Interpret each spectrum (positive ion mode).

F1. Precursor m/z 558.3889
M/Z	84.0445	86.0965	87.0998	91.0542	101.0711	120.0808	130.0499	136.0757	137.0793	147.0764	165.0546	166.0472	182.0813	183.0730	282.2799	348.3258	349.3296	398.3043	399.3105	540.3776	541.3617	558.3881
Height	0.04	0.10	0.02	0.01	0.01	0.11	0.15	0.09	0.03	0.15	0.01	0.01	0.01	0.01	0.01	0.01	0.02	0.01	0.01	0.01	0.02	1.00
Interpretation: Ion C30H53N3NaO5+, likely [M+Na]+ of C30H53N3O5; structure open. This ion alone may not settle the call. RT = 5.5 min.
Peaks: m/z 84.0445 C4H6NO+; m/z 86.0965 C5H12N+; m/z 101.0711 C4H9N2O+; m/z 120.0808 C8H10N+; m/z 130.0499 C5H8NO3+; m/z 136.0757 C8H10NO+; m/z 147.0764 C5H11N2O3+; m/z 165.0546 C9H9O3+; m/z 166.0472 C6H9NNaO3+; m/z 182.0813 C9H12NO3+; m/z 282.2799 C18H36NO+; m/z 540.3776 C30H51N3NaO4+; m/z 541.3617 C30H50N2NaO5+; m/z 558.3881 C30H53N3NaO5+ (precursor)

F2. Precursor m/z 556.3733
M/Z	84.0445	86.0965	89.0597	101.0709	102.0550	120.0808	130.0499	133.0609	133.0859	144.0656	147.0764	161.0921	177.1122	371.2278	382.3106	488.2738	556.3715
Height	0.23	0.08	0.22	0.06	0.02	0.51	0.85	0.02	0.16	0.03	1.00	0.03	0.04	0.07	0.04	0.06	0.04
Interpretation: Best ion formula, uncertain: C32H50N3O5+. RT = 5.4 min.
Candidates for C32H49N3O5 [M+H]+, with the chance of each: CCCCCC=CCC=CCCCCCCCC(=O)NC(Cc1ccccc1)C(=O)NC(CCC(N)=O)C(=O)O (in silico) (0.09); CCCCCC=CCC=CCCCCCCCC(=O)NC(CCC(N)=O)C(=O)NC(Cc1ccccc1)C(=O)O (in silico) (0.05); other (0.86)
Peaks: m/z 84.0445 C4H6NO+; m/z 86.0965 C5H12N+; m/z 101.0709 C4H9N2O+; m/z 120.0808 C8H10N+; m/z 130.0499 C5H8NO3+; m/z 147.0764 C5H11N2O3+; m/z 382.3106 C26H40NO+; m/z 556.3715 C32H50N3O5+ (precursor)

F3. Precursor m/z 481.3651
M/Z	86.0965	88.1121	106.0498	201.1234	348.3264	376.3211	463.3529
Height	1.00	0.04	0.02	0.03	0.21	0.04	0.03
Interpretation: Best ion formula, uncertain: C27H49N2O5+. This ion alone may not settle the call. RT = 5.5 min.
Peaks: m/z 86.0965 C5H12N+; m/z 348.3264 C23H42NO+; m/z 376.3211 C24H42NO2+

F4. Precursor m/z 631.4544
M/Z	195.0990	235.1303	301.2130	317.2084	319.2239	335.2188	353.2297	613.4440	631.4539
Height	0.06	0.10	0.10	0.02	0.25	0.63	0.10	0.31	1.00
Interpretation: Ion C36H64NaO7+, likely [M+Na]+ of C36H64O7; structure open. RT = 5.6 min.
Peaks: m/z 195.0990 C9H16NaO3+; m/z 235.1303 C12H20NaO3+; m/z 301.2130 C18H30NaO2+; m/z 319.2239 C18H32NaO3+; m/z 335.2188 C18H32NaO4+; m/z 353.2297 C18H34NaO5+; m/z 613.4440 C36H62NaO6+; m/z 631.4539 C36H64NaO7+ (precursor)

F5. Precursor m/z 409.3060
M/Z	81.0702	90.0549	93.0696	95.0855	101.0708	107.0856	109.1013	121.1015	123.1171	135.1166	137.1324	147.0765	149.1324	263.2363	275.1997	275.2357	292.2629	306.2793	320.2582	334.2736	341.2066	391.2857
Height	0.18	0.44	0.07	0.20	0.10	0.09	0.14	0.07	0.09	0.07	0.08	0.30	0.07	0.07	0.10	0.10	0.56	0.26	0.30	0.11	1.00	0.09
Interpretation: Ion C23H41N2O4+, likely [M+H]+ of C23H40N2O4; structure open. RT = 5.4 min.
Peaks: m/z 81.0702 C6H9+; m/z 90.0549 C3H8NO2+; m/z 93.0696 C7H9+; m/z 95.0855 C7H11+; m/z 101.0708 C4H9N2O+; m/z 107.0856 C8H11+; m/z 109.1013 C8H13+; m/z 121.1015 C9H13+; m/z 123.1171 C9H15+; m/z 135.1166 C10H15+; m/z 137.1324 C10H17+; m/z 147.0765 C5H11N2O3+; m/z 149.1324 C11H17+; m/z 263.2363 C18H31O+; m/z 275.1997 C18H27O2+; m/z 275.2357 C19H31O+; m/z 292.2629 C19H34NO+; m/z 306.2793 C20H36NO+; m/z 320.2582 C20H34NO2+; m/z 334.2736 C21H36NO2+

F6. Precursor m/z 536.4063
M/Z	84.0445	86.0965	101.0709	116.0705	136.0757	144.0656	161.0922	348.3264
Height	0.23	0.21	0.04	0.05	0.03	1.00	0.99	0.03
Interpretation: Ion C30H54N3O5+, likely [M+H]+ of C30H53N3O5; structure open. RT = 5.5 min.
Peaks: m/z 84.0445 C4H6NO+; m/z 86.0965 C5H12N+; m/z 101.0709 C4H9N2O+; m/z 116.0705 C5H10NO2+; m/z 144.0656 C6H10NO3+; m/z 161.0922 C6H13N2O3+

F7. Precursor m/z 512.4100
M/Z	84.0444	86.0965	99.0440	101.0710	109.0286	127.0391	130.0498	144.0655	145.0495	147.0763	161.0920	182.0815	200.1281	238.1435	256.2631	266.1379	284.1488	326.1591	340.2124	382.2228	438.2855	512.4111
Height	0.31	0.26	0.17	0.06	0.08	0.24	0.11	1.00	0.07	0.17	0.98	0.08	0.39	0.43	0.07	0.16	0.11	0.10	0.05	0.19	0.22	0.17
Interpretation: Low-mass fragments fit 161.0920 C6H13N2O3+, 147.0763 C5H11N2O3+, 144.0655 C6H10NO3+, 130.0498 C5H8NO3+, 101.0710 C4H9N2O+, 86.0965 C5H12N+, 84.0444 C4H6NO+. Possible markers: 86.0965 (leucine or isoleucine immonium), 84.0444 (glutamate or glutamine fragment). No formula scored well. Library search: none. RT = 5.6 min

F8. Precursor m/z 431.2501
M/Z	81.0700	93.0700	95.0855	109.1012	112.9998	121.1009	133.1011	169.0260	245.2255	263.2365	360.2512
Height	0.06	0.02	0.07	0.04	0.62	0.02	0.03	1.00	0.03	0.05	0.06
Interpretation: Low-mass fragments fit 95.0855 C7H11+, 81.0700 C6H9+. No formula scored well. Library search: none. RT = 5.3 min

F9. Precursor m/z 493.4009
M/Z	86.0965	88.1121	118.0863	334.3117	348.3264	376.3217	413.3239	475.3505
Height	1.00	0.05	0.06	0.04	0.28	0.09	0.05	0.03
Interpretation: Ion C29H53N2O4+, likely [M+H]+ of C29H52N2O4; structure open. RT = 5.6 min.
Peaks: m/z 86.0965 C5H12N+; m/z 88.1121 C5H14N+; m/z 118.0863 C5H12NO2+; m/z 348.3264 C23H42NO+; m/z 376.3217 C24H42NO2+

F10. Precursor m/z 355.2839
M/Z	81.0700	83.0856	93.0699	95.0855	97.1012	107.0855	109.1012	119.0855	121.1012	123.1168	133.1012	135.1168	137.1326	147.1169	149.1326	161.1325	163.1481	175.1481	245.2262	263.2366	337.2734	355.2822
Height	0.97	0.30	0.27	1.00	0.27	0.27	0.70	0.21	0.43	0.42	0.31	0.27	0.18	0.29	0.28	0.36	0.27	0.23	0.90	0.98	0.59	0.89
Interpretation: Ion C21H39O4+, likely [M+H]+ of C21H38O4; structure open. RT = 5.5 min.
Peaks: m/z 81.0700 C6H9+; m/z 83.0856 C6H11+; m/z 93.0699 C7H9+; m/z 95.0855 C7H11+; m/z 97.1012 C7H13+; m/z 107.0855 C8H11+; m/z 109.1012 C8H13+; m/z 119.0855 C9H11+; m/z 121.1012 C9H13+; m/z 123.1168 C9H15+; m/z 133.1012 C10H13+; m/z 135.1168 C10H15+; m/z 137.1326 C10H17+; m/z 147.1169 C11H15+; m/z 149.1326 C11H17+; m/z 161.1325 C12H17+; m/z 163.1481 C12H19+; m/z 175.1481 C13H19+; m/z 245.2262 C18H29+; m/z 263.2366 C18H31O+; m/z 337.2734 C21H37O3+; m/z 355.2822 C21H39O4+ (precursor)

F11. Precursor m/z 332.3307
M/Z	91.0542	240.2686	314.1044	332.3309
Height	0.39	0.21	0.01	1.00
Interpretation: [M]+ of C23H42N; a weak lead is Benzyl-dimethyl-tetradecylammonium, CCCCCCCCCCCCCC[N+](C)(C)Cc1ccccc1 or something close to it. Class: Benzene and substituted derivatives. RT = 5.4 min.
Candidates, with the chance of each: Benzyl-dimethyl-tetradecylammonium, CCCCCCCCCCCCCC[N+](C)(C)Cc1ccccc1 as [M]+ (0.60); N-benzylhexadecan-1-amine, CCCCCCCCCCCCCCCCNCc1ccccc1 as [M+H]+ (0.04); Piptamine(antibiotic), CCCCCCCCCCCCCCCN(C)Cc1ccccc1 as [M+H]+ (0.04); other (0.32)
Peaks: m/z 91.0542 C7H7+; m/z 240.2686 C16H34N+; m/z 332.3309 C23H42N+ (precursor)

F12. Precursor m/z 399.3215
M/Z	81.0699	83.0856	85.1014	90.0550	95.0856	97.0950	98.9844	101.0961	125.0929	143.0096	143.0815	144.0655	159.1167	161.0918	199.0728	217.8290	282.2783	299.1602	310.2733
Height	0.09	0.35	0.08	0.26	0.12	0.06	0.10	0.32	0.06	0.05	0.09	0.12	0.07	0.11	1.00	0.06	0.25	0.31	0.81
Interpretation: Best ion formula, uncertain: C22H43N2O4+. RT = 5.5 min.
Peaks: m/z 81.0699 C6H9+; m/z 83.0856 C6H11+; m/z 85.1014 C6H13+; m/z 90.0550 C3H8NO2+; m/z 95.0856 C7H11+; m/z 101.0961 C6H13O+; m/z 143.0815 C6H11N2O2+; m/z 144.0655 C6H10NO3+; m/z 159.1167 C12H15+; m/z 161.0918 C6H13N2O3+; m/z 282.2783 C18H36NO+; m/z 310.2733 C19H36NO2+

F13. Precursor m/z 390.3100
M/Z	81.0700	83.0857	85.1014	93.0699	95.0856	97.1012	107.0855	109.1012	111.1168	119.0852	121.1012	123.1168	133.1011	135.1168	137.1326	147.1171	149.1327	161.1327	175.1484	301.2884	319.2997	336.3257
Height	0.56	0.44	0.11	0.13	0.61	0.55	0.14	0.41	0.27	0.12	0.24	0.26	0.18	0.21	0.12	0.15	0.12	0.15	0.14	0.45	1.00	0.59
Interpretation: Low-mass fragments fit 161.1327 C12H17+, 149.1327 C11H17+, 147.1171 C11H15+, 137.1326 C10H17+, 135.1168 C10H15+, 133.1011 C10H13+, 123.1168 C9H15+, 121.1012 C9H13+, 119.0852 C9H11+, 111.1168 C8H15+, 109.1012 C8H13+, 107.0855 C8H11+, 97.1012 C7H13+, 95.0856 C7H11+, 93.0699 C7H9+, 85.1014 C6H13+, 83.0857 C6H11+, 81.0700 C6H9+. No formula scored well. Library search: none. RT = 5.6 min

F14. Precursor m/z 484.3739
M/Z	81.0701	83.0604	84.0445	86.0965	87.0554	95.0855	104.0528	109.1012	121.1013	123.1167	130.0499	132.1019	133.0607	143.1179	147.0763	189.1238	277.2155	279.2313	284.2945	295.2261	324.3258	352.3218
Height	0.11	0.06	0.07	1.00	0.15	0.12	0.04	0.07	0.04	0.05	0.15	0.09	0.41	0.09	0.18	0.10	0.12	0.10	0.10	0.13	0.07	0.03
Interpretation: Ion C26H50N3O5+, likely [M+H]+ of C26H49N3O5; structure open. This scan alone may not settle the call. RT = 5.5 min.
Peaks: m/z 81.0701 C6H9+; m/z 83.0604 C4H7N2+; m/z 84.0445 C4H6NO+; m/z 86.0965 C5H12N+; m/z 87.0554 C3H7N2O+; m/z 95.0855 C7H11+; m/z 109.1012 C8H13+; m/z 123.1167 C9H15+; m/z 130.0499 C5H8NO3+; m/z 132.1019 C6H14NO2+; m/z 133.0607 C4H9N2O3+; m/z 143.1179 C7H15N2O+; m/z 147.0763 C5H11N2O3+; m/z 189.1238 C8H17N2O3+; m/z 277.2155 C18H29O2+; m/z 279.2313 C18H31O2+; m/z 284.2945 C18H38NO+; m/z 295.2261 C18H31O3+; m/z 324.3258 C21H42NO+

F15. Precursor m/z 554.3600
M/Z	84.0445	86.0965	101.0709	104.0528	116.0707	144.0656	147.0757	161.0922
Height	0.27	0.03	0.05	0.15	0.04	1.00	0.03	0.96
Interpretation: Ion C30H49N3NaO5+, likely [M+Na]+ of C30H49N3O5; structure open. This ion alone may not settle the call. RT = 5.4 min.
Peaks: m/z 84.0445 C4H6NO+; m/z 101.0709 C4H9N2O+; m/z 144.0656 C6H10NO3+; m/z 161.0922 C6H13N2O3+

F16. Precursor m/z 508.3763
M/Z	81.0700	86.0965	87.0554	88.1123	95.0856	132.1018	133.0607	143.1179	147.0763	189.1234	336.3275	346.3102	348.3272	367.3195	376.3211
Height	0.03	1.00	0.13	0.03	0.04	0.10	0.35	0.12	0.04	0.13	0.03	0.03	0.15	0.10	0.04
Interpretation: Ion C28H50N3O5+, likely [M+H]+ of C28H49N3O5; structure open. Class: Carboxylic acids and derivatives. RT = 5.4 min.
Peaks: m/z 86.0965 C5H12N+; m/z 87.0554 C3H7N2O+; m/z 132.1018 C6H14NO2+; m/z 133.0607 C4H9N2O3+; m/z 143.1179 C7H15N2O+; m/z 189.1234 C8H17N2O3+; m/z 348.3272 C23H42NO+; m/z 367.3195 C23H43O3+

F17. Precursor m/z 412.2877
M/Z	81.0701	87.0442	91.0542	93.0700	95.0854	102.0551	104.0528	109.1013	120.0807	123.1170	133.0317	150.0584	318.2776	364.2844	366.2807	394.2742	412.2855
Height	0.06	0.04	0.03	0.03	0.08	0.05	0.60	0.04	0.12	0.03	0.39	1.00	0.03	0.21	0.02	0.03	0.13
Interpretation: A weak lead: FA 18:2 amide of methionine, C23H41NO3S, [M+H]+. RT = 5.6 min.
Peaks: m/z 81.0701 C6H9+; m/z 95.0854 C7H11+; m/z 102.0551 C4H8NO2+; m/z 104.0528 C4H10NS+; m/z 109.1013 C8H13+; m/z 120.0807 C8H10N+; m/z 133.0317 C5H9O2S+; m/z 150.0584 C5H12NO2S+; m/z 364.2844 C22H38NO3+; m/z 412.2855 C23H42NO3S+ (precursor)

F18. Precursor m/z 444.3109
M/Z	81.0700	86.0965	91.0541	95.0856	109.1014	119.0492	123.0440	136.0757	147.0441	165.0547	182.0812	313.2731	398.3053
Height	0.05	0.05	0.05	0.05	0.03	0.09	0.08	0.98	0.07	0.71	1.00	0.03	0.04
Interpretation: A weak lead: FA 18:2 amide of tyrosine, C27H41NO4, [M+H]+. RT = 5.4 min.
Peaks: m/z 81.0700 C6H9+; m/z 86.0965 C5H12N+; m/z 91.0541 C7H7+; m/z 95.0856 C7H11+; m/z 119.0492 C8H7O+; m/z 123.0440 C7H7O2+; m/z 136.0757 C8H10NO+; m/z 147.0441 C9H7O2+; m/z 165.0547 C9H9O3+; m/z 182.0812 C9H12NO3+; m/z 398.3053 C26H40NO2+

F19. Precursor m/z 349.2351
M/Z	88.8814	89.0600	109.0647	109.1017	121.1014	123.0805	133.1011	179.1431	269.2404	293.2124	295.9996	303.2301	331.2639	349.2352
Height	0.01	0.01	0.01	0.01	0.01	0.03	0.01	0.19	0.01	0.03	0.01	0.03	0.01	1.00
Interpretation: Best ion formula, uncertain: C19H34NaO4+. This scan alone may not settle the call. RT = 5.4 min.
Peaks: m/z 109.0647 C7H9O+; m/z 109.1017 C8H13+; m/z 121.1014 C9H13+; m/z 123.0805 C8H11O+; m/z 133.1011 C10H13+; m/z 179.1431 C12H19O+; m/z 293.2124 C18H29O3+; m/z 303.2301 C18H32NaO2+; m/z 349.2352 C19H34NaO4+ (precursor)

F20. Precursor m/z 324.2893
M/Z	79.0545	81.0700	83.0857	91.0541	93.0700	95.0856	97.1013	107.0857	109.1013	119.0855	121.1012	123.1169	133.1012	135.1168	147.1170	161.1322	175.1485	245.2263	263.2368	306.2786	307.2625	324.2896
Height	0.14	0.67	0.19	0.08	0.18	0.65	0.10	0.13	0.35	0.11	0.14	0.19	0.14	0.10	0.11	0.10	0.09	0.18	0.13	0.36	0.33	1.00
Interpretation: Ion C20H38NO2+, likely [M+H]+ of C20H37NO2; structure open. RT = 5.4 min.
Peaks: m/z 79.0545 C6H7+; m/z 81.0700 C6H9+; m/z 83.0857 C6H11+; m/z 91.0541 C7H7+; m/z 93.0700 C7H9+; m/z 95.0856 C7H11+; m/z 97.1013 C7H13+; m/z 107.0857 C8H11+; m/z 109.1013 C8H13+; m/z 119.0855 C9H11+; m/z 121.1012 C9H13+; m/z 123.1169 C9H15+; m/z 133.1012 C10H13+; m/z 135.1168 C10H15+; m/z 147.1170 C11H15+; m/z 161.1322 C12H17+; m/z 175.1485 C13H19+; m/z 245.2263 C18H29+; m/z 263.2368 C18H31O+; m/z 306.2786 C20H36NO+; m/z 307.2625 C20H35O2+; m/z 324.2896 C20H38NO2+ (precursor)

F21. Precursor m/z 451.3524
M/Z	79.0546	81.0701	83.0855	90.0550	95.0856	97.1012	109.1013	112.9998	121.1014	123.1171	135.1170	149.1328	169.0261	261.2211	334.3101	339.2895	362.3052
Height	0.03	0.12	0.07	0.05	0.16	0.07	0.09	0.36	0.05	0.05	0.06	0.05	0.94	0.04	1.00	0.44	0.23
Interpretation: Best ion formula, uncertain: C26H47N2O4+. RT = 5.6 min.
Peaks: m/z 81.0701 C6H9+; m/z 83.0855 C6H11+; m/z 90.0550 C3H8NO2+; m/z 95.0856 C7H11+; m/z 97.1012 C7H13+; m/z 109.1013 C8H13+; m/z 121.1014 C9H13+; m/z 123.1171 C9H15+; m/z 135.1170 C10H15+; m/z 149.1328 C11H17+; m/z 261.2211 C18H29O+; m/z 334.3101 C22H40NO+; m/z 339.2895 C21H39O3+; m/z 362.3052 C23H40NO2+

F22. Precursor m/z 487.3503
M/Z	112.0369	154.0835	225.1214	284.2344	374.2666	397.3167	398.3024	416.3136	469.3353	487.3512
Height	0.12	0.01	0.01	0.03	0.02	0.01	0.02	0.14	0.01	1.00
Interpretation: Best ion formula, uncertain: C27H48N2NaO4+. RT = 5.6 min.
Candidates for C27H48N2O4 [M+Na]+, with the chance of each: CCCCCC=CCC=CCCCCCCCC(=O)NC(C(=O)NC(C)C(=O)O)C(C)CC (in silico) (0.13); other (0.87)
Peaks: m/z 112.0369 C3H7NNaO2+; m/z 154.0835 C6H13NNaO2+; m/z 284.2344 C18H31NNa+; m/z 374.2666 C21H37NNaO3+; m/z 398.3024 C24H41NNaO2+; m/z 487.3512 C27H48N2NaO4+ (precursor)

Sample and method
Sample origin: Zea mays
MS platform: Q-Exactive
Preparation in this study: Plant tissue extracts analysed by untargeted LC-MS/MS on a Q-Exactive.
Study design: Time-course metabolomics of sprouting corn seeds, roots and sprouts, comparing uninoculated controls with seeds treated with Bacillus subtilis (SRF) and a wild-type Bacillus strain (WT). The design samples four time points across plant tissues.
Material: seed
Treatment: uninoculated control
Time: time point T4
Study: Corn Time Laps II
